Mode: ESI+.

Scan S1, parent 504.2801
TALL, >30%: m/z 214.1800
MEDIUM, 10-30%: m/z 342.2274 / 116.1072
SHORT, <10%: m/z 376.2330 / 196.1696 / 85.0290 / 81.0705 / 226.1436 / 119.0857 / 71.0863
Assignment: Best ion formula, uncertain: C24H42NO10+. CE 27.5.
Fragment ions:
  71.0863 = C5H11+
  81.0705 = C6H9+
  85.0290 = C4H5O2+
  116.1072 = C6H14NO+
  119.0857 = C9H11+
  196.1696 = C12H22NO+
  214.1800 = C12H24NO2+
  226.1436 = C12H20NO3+
  342.2274 = C18H32NO5+
  376.2330 = C18H34NO7+

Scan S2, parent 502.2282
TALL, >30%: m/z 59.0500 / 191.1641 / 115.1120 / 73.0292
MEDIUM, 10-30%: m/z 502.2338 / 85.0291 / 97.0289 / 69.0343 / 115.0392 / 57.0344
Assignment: Best ion formula, uncertain: C23H36NO11+. CE 27.5.
Fragment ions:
  57.0344 = C3H5O+
  59.0500 = C3H7O+
  69.0343 = C4H5O+
  73.0292 = C3H5O2+
  85.0291 = C4H5O2+
  97.0289 = C5H5O2+
  115.0392 = C5H7O3+
  115.1120 = C7H15O+
  191.1641 = C10H23O3+
  502.2338 = C23H36NO11+ (precursor)

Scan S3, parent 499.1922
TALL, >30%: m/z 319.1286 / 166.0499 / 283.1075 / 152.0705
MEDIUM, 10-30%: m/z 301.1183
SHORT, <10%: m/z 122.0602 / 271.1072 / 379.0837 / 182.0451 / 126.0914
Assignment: C22H31N2O11+; most likely C22H30N2O11 as [M+H]+. No structure assigned. CE 27.5.
Fragment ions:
  122.0602 = C7H8NO+
  126.0914 = C7H12NO+
  152.0705 = C8H10NO2+
  166.0499 = C8H8NO3+
  182.0451 = C8H8NO4+
  271.1072 = C15H15N2O3+
  301.1183 = C16H17N2O4+
  319.1286 = C16H19N2O5+

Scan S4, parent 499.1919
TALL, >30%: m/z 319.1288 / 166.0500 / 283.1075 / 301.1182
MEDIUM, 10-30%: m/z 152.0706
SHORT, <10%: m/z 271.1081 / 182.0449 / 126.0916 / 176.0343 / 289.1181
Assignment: C22H31N2O11+; most likely C22H30N2O11 as [M+H]+. No structure assigned. CE 27.5.
Fragment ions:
  126.0916 = C7H12NO+
  152.0706 = C8H10NO2+
  166.0500 = C8H8NO3+
  176.0343 = C9H6NO3+
  182.0449 = C8H8NO4+
  271.1081 = C15H15N2O3+
  289.1181 = C15H17N2O4+
  301.1182 = C16H17N2O4+
  319.1288 = C16H19N2O5+

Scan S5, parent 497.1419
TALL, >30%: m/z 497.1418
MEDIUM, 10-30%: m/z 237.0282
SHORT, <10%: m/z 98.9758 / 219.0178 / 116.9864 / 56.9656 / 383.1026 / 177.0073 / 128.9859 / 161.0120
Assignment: Unknown. CE 27.5.

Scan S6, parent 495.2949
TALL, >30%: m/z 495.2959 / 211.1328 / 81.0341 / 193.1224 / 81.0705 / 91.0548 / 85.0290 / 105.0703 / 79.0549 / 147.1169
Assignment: Best ion formula, uncertain: C27H43O8+. CE 27.5.
Fragment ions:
  79.0549 = C6H7+
  81.0341 = C5H5O+
  81.0705 = C6H9+
  85.0290 = C4H5O2+
  91.0548 = C7H7+
  105.0703 = C8H9+
  147.1169 = C11H15+
  193.1224 = C12H17O2+
  211.1328 = C12H19O3+
  495.2959 = C27H43O8+ (precursor)

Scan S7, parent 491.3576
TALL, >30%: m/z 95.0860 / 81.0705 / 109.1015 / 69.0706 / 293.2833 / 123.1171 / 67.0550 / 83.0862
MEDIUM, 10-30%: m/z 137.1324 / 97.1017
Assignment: Ranked ion formulas (unconfirmed): C26H51O8+ 0.72. The first would be C26H50O8 as [M+H]+. Assuming C26H51O8+: main product ions: 293.2833 C20H37O+, 137.1324 C10H17+, 123.1171 C9H15+, 109.1015 C8H13+, 97.1017 C7H13+, 95.0860 C7H11+, 83.0862 C6H11+, 81.0705 C6H9+, 69.0706 C5H9+, 67.0550 C5H7+. CE 27.5.

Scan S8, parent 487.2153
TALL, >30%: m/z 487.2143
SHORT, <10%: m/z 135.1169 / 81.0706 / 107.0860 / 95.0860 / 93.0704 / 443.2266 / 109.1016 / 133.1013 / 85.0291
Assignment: Mass differences fit CO2 to 443.2266. By mass alone: 135.1169 C10H15+, 133.1013 C10H13+, 109.1016 C8H13+, 107.0860 C8H11+, 95.0860 C7H11+, 93.0704 C7H9+, 85.0291 C4H5O2+, 81.0706 C6H9+. Ranked ion formulas (unconfirmed): C21H36NaO11+ 0.46. CE 27.5.

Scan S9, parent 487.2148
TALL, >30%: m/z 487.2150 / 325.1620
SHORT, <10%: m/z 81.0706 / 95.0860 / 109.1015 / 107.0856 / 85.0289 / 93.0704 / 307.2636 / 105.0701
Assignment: C21H36NaO11+; most likely C21H36O11 as [M+Na]+. No structure assigned. CE 27.5.
Fragment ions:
  81.0706 = C6H9+
  85.0289 = C4H5O2+
  93.0704 = C7H9+
  95.0860 = C7H11+
  105.0701 = C8H9+
  107.0856 = C8H11+
  109.1015 = C8H13+
  325.1620 = C15H26NaO6+
  487.2150 = C21H36NaO11+ (precursor)

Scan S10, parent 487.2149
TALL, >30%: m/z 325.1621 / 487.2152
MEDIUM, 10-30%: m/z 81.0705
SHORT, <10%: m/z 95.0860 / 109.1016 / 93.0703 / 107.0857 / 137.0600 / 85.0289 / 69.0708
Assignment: C21H36NaO11+; most likely C21H36O11 as [M+Na]+. No structure assigned. CE 27.5.
Fragment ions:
  69.0708 = C5H9+
  81.0705 = C6H9+
  85.0289 = C4H5O2+
  93.0703 = C7H9+
  95.0860 = C7H11+
  107.0857 = C8H11+
  109.1016 = C8H13+
  137.0600 = C8H9O2+
  325.1621 = C15H26NaO6+
  487.2152 = C21H36NaO11+ (precursor)

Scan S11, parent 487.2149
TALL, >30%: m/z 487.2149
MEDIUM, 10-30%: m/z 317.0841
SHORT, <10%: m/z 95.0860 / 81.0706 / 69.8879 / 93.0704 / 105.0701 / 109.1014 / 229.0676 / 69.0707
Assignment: Best ion formula, uncertain: C21H36NaO11+. CE 27.5.
Fragment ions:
  69.0707 = C5H9+
  81.0706 = C6H9+
  93.0704 = C7H9+
  95.0860 = C7H11+
  105.0701 = C8H9+
  109.1014 = C8H13+
  229.0676 = C8H14NaO6+
  317.0841 = C11H18NaO9+
  487.2149 = C21H36NaO11+ (precursor)

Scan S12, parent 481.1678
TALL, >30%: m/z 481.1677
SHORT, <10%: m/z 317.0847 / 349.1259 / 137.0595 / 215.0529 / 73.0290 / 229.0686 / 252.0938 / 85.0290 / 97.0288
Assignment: Mass differences fit C5H8O4 to 349.1259. By mass alone: 97.0288 C5H5O2+, 85.0290 C4H5O2+, 73.0290 C3H5O2+. CE 27.5.

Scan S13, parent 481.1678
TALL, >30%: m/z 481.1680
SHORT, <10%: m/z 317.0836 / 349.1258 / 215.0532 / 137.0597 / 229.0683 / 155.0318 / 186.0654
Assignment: Tentatively Gein, C=CCc1ccc(OC2OC(COC3OCC(O)C(O)C3O)C(O)C(O)C2O)c(OC)c1 or a related isomer (C21H30O11, [M+Na]+). CE 27.5.
Fragment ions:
  137.0597 = C8H9O2+
  155.0318 = C5H8NaO4+
  186.0654 = C10H11NaO2+•
  215.0532 = C7H12NaO6+
  229.0683 = C8H14NaO6+
  317.0836 = C11H18NaO9+
  349.1258 = C16H22NaO7+
  481.1680 = C21H30NaO11+ (precursor)
Ranked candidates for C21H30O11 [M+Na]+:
  Gein, C=CCc1ccc(OC2OC(COC3OCC(O)C(O)C3O)C(O)C(O)C2O)c(OC)c1 (0.15)
  Eugenol O-[a-Arabinofuranosyl-(1->6)-b-glucopyranoside], C=CCc1ccc(OC2OC(COC3OC(CO)C(O)C3O)C(O)C(O)C2O)c(OC)c1 (0.09)
  2-Methoxy-4-allylphenyl 6-O-apio-furanosyl-glucopyranoside, C=CCc1ccc(OC2OC(COC3OCC(O)(CO)C3O)C(O)C(O)C2O)c(OC)c1 (0.09)
  none of these (0.67)

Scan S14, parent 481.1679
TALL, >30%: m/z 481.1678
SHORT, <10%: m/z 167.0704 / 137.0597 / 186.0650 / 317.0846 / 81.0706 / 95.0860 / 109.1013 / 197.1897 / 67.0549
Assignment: Ranked ion formulas (unconfirmed): C21H30NaO11+ 0.59. The first would be C21H30O11 as [M+Na]+. Assuming C21H30NaO11+: fragment formulas: 317.0846 C11H18NaO9+, 197.1897 C13H25O+, 167.0704 C9H11O3+, 137.0597 C8H9O2+, 109.1013 C8H13+, 95.0860 C7H11+, 81.0706 C6H9+, 67.0549 C5H7+. CE 27.5.

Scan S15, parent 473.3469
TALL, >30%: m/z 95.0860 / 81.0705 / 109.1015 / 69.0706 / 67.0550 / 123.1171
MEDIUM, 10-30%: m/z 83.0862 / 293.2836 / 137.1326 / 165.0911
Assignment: Mass differences fit C6H12O6 to 293.2836. Ranked ion formulas (unconfirmed): C26H49O7+ 0.71. The first would be C26H48O7 as [M+H]+. Assuming C26H49O7+: fragments: 293.2836 C20H37O+, 165.0911 C10H13O2+, 137.1326 C10H17+, 123.1171 C9H15+, 109.1015 C8H13+, 95.0860 C7H11+, 83.0862 C6H11+, 81.0705 C6H9+, 69.0706 C5H9+, 67.0550 C5H7+. CE 27.5.

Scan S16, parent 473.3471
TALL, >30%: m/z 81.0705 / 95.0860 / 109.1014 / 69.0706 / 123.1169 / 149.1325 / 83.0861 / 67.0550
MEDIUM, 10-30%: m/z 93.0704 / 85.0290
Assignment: Ranked ion formulas (unconfirmed): C26H49O7+ 0.68. The first would be C26H48O7 as [M+H]+. Assuming C26H49O7+: peaks explained: 149.1325 C11H17+, 123.1169 C9H15+, 109.1014 C8H13+, 95.0860 C7H11+, 93.0704 C7H9+, 85.0290 C4H5O2+, 83.0861 C6H11+, 81.0705 C6H9+, 69.0706 C5H9+, 67.0550 C5H7+. CE 27.5.

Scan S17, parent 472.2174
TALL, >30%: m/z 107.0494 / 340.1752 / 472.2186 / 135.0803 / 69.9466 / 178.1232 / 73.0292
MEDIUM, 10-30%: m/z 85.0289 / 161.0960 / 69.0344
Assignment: Best ion formula, uncertain: C22H34NO10+. CE 27.5.
Fragment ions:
  69.0344 = C4H5O+
  73.0292 = C3H5O2+
  85.0289 = C4H5O2+
  107.0494 = C7H7O+
  135.0803 = C9H11O+
  161.0960 = C11H13O+
  178.1232 = C11H16NO+
  340.1752 = C17H26NO6+
  472.2186 = C22H34NO10+ (precursor)

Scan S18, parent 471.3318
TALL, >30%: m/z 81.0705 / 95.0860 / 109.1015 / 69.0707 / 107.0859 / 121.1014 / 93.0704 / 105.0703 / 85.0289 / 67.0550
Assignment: Ranked ion formulas (unconfirmed): C26H47O7+ 0.70. The first would be C26H46O7 as [M+H]+. Assuming C26H47O7+: peaks explained: 121.1014 C9H13+, 109.1015 C8H13+, 107.0859 C8H11+, 105.0703 C8H9+, 95.0860 C7H11+, 93.0704 C7H9+, 85.0289 C4H5O2+, 81.0705 C6H9+, 69.0707 C5H9+, 67.0550 C5H7+. CE 27.5.

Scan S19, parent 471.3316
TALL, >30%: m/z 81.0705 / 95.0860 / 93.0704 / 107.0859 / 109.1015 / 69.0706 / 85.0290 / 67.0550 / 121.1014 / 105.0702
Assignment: Ranked ion formulas (unconfirmed): C26H47O7+ 0.72. The first would be C26H46O7 as [M+H]+. Assuming C26H47O7+: main product ions: 121.1014 C9H13+, 109.1015 C8H13+, 107.0859 C8H11+, 105.0702 C8H9+, 95.0860 C7H11+, 93.0704 C7H9+, 85.0290 C4H5O2+, 81.0705 C6H9+, 69.0706 C5H9+, 67.0550 C5H7+. CE 27.5.

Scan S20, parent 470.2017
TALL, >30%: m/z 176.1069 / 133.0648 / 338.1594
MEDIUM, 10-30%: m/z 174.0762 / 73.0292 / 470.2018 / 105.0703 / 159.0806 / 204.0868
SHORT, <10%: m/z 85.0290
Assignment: Best ion formula, uncertain: C22H32NO10+. CE 27.5.
Fragment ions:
  73.0292 = C3H5O2+
  85.0290 = C4H5O2+
  105.0703 = C8H9+
  133.0648 = C9H9O+
  159.0806 = C11H11O+
  174.0762 = C7H12NO4+
  176.1069 = C11H14NO+
  204.0868 = C8H14NO5+
  338.1594 = C17H24NO6+
  470.2018 = C22H32NO10+ (precursor)

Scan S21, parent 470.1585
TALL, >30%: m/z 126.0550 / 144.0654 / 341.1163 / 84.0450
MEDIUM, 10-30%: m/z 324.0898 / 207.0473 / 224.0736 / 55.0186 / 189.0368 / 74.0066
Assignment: Mass differences fit C5H7NO3 to 341.1163. By mass alone: 144.0654 C6H10NO3+, 126.0550 C6H8NO2+, 84.0450 C4H6NO+. Often a marker: 84.0450 (glutamate or glutamine fragment); isomers are possible. Ranked ion formulas (unconfirmed): C20H28N3O8S+ 0.50. CE 27.5.

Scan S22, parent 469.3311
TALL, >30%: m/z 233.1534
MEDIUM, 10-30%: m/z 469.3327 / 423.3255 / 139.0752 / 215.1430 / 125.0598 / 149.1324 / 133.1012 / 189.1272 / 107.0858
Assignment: Tentatively 3-oxoglycyrrhetinic acid, CC1(C(=O)O)CCC2(C)CCC3(C)C(=CC(=O)C4C5(C)CCC(=O)C(C)(C)C5CCC43C)C2C1 or a related isomer (C30H44O4, [M+H]+). Class: Prenol lipids. CE 27.5.
Fragment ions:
  107.0858 = C8H11+
  125.0598 = C7H9O2+
  133.1012 = C10H13+
  139.0752 = C8H11O2+
  149.1324 = C11H17+
  189.1272 = C13H17O+
  215.1430 = C15H19O+
  233.1534 = C15H21O2+
  423.3255 = C29H43O2+
  469.3327 = C30H45O4+ (precursor)
Ranked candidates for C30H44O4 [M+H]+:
  3-oxoglycyrrhetinic acid, CC1(C(=O)O)CCC2(C)CCC3(C)C(=CC(=O)C4C5(C)CCC(=O)C(C)(C)C5CCC43C)C2C1 (0.43)
  CC1(C(=O)O)CCC2(C)CCC3(C)C(=CC(=O)C4C5(C)CC6OC6C(C)(C)C5CCC43C)C2C1 (0.13)
  Isoglabrolide, CC12CCC3(C)CCC4(C)C(=CC(=O)C5C6(C)CCC(O)C(C)(C)C6CCC54C)C3(C1)OC2=O (0.07)
  CC1CCC2(C(=O)O)CCC3(C)C(=CC(=O)C4C5(C)CC6OC6C(C)(C)C5CCC43C)C2C1C (0.06)
  Glabrolide, CC12CC(OC1=O)C1(C)CCC3(C)C(=CC(=O)C4C5(C)CCC(O)C(C)(C)C5CCC43C)C1C2 (0.06)
  none of these (0.25)

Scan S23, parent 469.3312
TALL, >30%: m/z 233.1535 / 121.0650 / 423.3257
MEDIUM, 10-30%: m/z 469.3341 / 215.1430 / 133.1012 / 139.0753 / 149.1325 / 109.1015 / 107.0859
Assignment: Tentatively 3-oxoglycyrrhetinic acid, CC1(C(=O)O)CCC2(C)CCC3(C)C(=CC(=O)C4C5(C)CCC(=O)C(C)(C)C5CCC43C)C2C1 or a related isomer (C30H44O4, [M+H]+). Class: Prenol lipids. CE 27.5.
Fragment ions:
  107.0859 = C8H11+
  109.1015 = C8H13+
  121.0650 = C8H9O+
  133.1012 = C10H13+
  139.0753 = C8H11O2+
  149.1325 = C11H17+
  215.1430 = C15H19O+
  233.1535 = C15H21O2+
  423.3257 = C29H43O2+
  469.3341 = C30H45O4+ (precursor)
Ranked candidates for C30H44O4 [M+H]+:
  3-oxoglycyrrhetinic acid, CC1(C(=O)O)CCC2(C)CCC3(C)C(=CC(=O)C4C5(C)CCC(=O)C(C)(C)C5CCC43C)C2C1 (0.42)
  CC1(C(=O)O)CCC2(C)CCC3(C)C(=CC(=O)C4C5(C)CC6OC6C(C)(C)C5CCC43C)C2C1 (0.13)
  Isoglabrolide, CC12CCC3(C)CCC4(C)C(=CC(=O)C5C6(C)CCC(O)C(C)(C)C6CCC54C)C3(C1)OC2=O (0.07)
  CC1CCC2(C(=O)O)CCC3(C)C(=CC(=O)C4C5(C)CC6OC6C(C)(C)C5CCC43C)C2C1C (0.06)
  Glabrolide, CC12CC(OC1=O)C1(C)CCC3(C)C(=CC(=O)C4C5(C)CCC(O)C(C)(C)C5CCC43C)C1C2 (0.06)
  none of these (0.26)

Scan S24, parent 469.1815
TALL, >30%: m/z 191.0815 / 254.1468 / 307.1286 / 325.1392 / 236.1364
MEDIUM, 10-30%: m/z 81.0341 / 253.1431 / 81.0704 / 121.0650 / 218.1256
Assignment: Mass differences fit C6H10O5 to 307.1286. Ranked ion formulas (unconfirmed): C21H29N2O10+ 0.84. The first would be C21H28N2O10 as [M+H]+. Assuming C21H29N2O10+: fragment formulas: 325.1392 C15H21N2O6+, 307.1286 C15H19N2O5+, 253.1431 C14H21O4+, 191.0815 C10H11N2O2+, 121.0650 C8H9O+, 81.0704 C6H9+, 81.0341 C5H5O+. CE 27.5.

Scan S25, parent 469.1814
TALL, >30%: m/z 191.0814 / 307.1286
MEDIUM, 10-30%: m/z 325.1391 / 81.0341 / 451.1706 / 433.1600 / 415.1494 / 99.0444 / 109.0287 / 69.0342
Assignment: Best ion formula, uncertain: C21H29N2O10+. CE 27.5.
Fragment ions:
  69.0342 = C4H5O+
  81.0341 = C5H5O+
  99.0444 = C5H7O2+
  109.0287 = C6H5O2+
  191.0814 = C10H11N2O2+
  307.1286 = C15H19N2O5+
  325.1391 = C15H21N2O6+
  415.1494 = C21H23N2O7+
  433.1600 = C21H25N2O8+
  451.1706 = C21H27N2O9+

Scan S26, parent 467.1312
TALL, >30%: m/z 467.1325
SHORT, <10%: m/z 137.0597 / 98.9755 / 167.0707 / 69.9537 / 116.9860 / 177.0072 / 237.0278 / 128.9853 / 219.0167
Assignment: By mass alone: 167.0707 C9H11O3+. CE 27.5.

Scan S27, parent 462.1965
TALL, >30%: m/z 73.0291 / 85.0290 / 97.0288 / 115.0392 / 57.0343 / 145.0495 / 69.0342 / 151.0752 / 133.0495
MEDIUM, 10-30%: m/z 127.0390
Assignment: Tentatively C=CCc1ccc(O)c(OC2OC(COC3OCC(O)C(O)C3O)C(O)C(O)C2O)c1 or a related isomer (C20H28O11, [M+NH4]+). CE 27.5.
Fragment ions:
  57.0343 = C3H5O+
  69.0342 = C4H5O+
  73.0291 = C3H5O2+
  85.0290 = C4H5O2+
  97.0288 = C5H5O2+
  115.0392 = C5H7O3+
  127.0390 = C6H7O3+
  133.0495 = C5H9O4+
  145.0495 = C6H9O4+
  151.0752 = C9H11O2+
Ranked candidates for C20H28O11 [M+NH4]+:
  Forsythenside L, C=CCc1ccc(OC2OC(COC3OCC(O)C(O)C3O)C(O)C(O)C2O)c(O)c1 (0.11)
  C=CCc1ccc(O)c(OC2OC(COC3OCC(O)C(O)C3O)C(O)C(O)C2O)c1 (0.11)
  none of these (0.78)

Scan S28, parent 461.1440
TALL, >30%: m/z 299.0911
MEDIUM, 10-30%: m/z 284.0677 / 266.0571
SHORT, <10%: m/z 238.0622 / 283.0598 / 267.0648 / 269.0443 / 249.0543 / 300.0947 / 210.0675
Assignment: Tentatively 6,4'-Dimethoxyisoflavone-7-glucoside, COc1ccc(-c2coc3cc(OC4OC(CO)C(O)C(O)C4O)c(OC)cc3c2=O)cc1 or a related isomer (C23H24O10, [M+H]+). CE 27.5.
Fragment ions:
  266.0571 = C16H10O4+•
  267.0648 = C16H11O4+
  283.0598 = C16H11O5+
  284.0677 = C16H12O5+•
  299.0911 = C17H15O5+

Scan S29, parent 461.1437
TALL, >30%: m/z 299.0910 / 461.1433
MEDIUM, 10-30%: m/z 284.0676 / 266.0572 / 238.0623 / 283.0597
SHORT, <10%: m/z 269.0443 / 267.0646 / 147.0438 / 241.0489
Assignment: Tentatively 6,4'-Dimethoxyisoflavone-7-glucoside, COc1ccc(-c2coc3cc(OC4OC(CO)C(O)C(O)C4O)c(OC)cc3c2=O)cc1 or a related isomer (C23H24O10, [M+H]+). CE 27.5.
Fragment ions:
  147.0438 = C9H7O2+
  238.0623 = C15H10O3+•
  241.0489 = C14H9O4+
  266.0572 = C16H10O4+•
  267.0646 = C16H11O4+
  269.0443 = C15H9O5+
  283.0597 = C16H11O5+
  284.0676 = C16H12O5+•
  299.0910 = C17H15O5+
  461.1433 = C23H25O10+ (precursor)

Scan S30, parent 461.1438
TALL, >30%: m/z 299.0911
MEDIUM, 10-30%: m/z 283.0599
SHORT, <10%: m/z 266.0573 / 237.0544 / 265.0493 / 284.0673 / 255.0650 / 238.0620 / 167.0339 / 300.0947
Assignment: Tentatively 6,4'-Dimethoxyisoflavone-7-glucoside, COc1ccc(-c2coc3cc(OC4OC(CO)C(O)C(O)C4O)c(OC)cc3c2=O)cc1 or a related isomer (C23H24O10, [M+H]+). CE 27.5.
Fragment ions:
  237.0544 = C15H9O3+
  255.0650 = C15H11O4+
  265.0493 = C16H9O4+
  283.0599 = C16H11O5+
  299.0911 = C17H15O5+

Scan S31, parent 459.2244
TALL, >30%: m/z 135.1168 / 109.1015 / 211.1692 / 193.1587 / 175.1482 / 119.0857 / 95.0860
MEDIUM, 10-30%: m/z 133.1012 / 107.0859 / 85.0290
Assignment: Tentatively CC1=CC(=O)CC(C)(C)C1CCC(C)OC1OC(COC(=O)CC(=O)O)C(O)C(O)C1O or a related isomer (C22H34O10, [M+H]+). Class: Fatty Acyls. CE 27.5.
Fragment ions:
  85.0290 = C4H5O2+
  95.0860 = C7H11+
  107.0859 = C8H11+
  109.1015 = C8H13+
  119.0857 = C9H11+
  133.1012 = C10H13+
  135.1168 = C10H15+
  175.1482 = C13H19+
  193.1587 = C13H21O+
  211.1692 = C13H23O2+
Ranked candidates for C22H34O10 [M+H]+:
  CC1=CC(=O)CC(C)(C)C1CCC(C)OC1OC(COC(=O)CC(=O)O)C(O)C(O)C1O (0.68)
  none of these (0.32)

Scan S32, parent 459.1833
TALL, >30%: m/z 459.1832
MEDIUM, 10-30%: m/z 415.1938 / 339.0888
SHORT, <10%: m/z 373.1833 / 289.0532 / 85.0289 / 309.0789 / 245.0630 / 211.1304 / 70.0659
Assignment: Mass differences fit CO2 to 415.1938, C3H2O3 to 373.1833. By mass alone: 85.0289 C4H5O2+. CE 27.5.

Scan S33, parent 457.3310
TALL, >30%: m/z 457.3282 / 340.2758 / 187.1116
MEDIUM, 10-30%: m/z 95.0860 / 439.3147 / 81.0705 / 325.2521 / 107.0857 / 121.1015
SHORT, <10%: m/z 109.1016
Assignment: Ranked ion formulas (unconfirmed): C29H45O4+ 0.75. Assuming C29H45O4+: fragments: 325.2521 C23H33O+, 187.1116 C13H15O+, 121.1015 C9H13+, 109.1016 C8H13+, 107.0857 C8H11+, 95.0860 C7H11+, 81.0705 C6H9+. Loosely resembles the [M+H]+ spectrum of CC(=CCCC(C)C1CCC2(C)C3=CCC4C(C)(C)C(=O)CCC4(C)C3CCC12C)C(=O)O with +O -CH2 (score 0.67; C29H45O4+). CE 27.5.

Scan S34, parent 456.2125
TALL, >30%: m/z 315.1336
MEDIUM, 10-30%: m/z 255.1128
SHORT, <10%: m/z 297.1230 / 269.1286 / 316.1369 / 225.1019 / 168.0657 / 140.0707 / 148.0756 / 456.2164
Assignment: Best ion formula, uncertain: C24H30N3O6+. CE 27.5.
Fragment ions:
  255.1128 = C15H15N2O2+
  315.1336 = C17H19N2O4+
  456.2164 = C24H30N3O6+ (precursor)

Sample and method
Study organism: Lespedeza thunbergii subsp. Formosa
MS platform: Q Exactive
Dataset: Reference metabolome of Lespedeza thunbergii subsp. Formosa, several tissues, redundant spectra removed
